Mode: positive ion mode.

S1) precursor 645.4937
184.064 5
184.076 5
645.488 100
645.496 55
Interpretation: Likely the lipid SM 30:2;O2 (C35H69N2O6P, [M+H]+). It comes off at 5.4 min.
Peaks:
  645.496 precursor
  184.076 C12H10NO+

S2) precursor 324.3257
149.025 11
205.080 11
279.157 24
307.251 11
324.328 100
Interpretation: Ion formula probably C21H42NO+. The call may need more than this one scan. It comes off at 5.6 min.

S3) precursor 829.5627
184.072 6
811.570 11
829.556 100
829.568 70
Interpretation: Ion formula probably C48H79NO8P+. What was isolated is the M+1 isotope of that ion. It comes off at 7.0 min.

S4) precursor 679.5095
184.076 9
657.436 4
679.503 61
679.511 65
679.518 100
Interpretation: Likely the lipid PC 28:0 (C36H72NO8P, [M+H]+). What was isolated is the M+1 isotope of that ion. It comes off at 7.4 min.

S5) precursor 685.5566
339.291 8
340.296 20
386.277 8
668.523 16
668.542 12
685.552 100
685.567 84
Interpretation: Ion formula probably C42H73N2O5+. This scan alone may not settle the call. It comes off at 11.6 min.
Peaks:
  685.552 precursor
  668.523 C42H70NO5+ loss of NH3
  339.291 C21H39O3+

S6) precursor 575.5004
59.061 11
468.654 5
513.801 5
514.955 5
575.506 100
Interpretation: Likely inorganic or metal-containing ion. It comes off at 12.5 min.

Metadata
Species: Homo sapiens
Preparation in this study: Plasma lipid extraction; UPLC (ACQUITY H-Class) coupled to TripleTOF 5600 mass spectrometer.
Material: plasma
Clinical group: healthy control
Title: Comparable plasma lipid changes in patients with high-grade cervical intraepithelial neoplasia and patients with cervical cancer
Tags: Cervical cancer, Lipid metabolism
MassIVE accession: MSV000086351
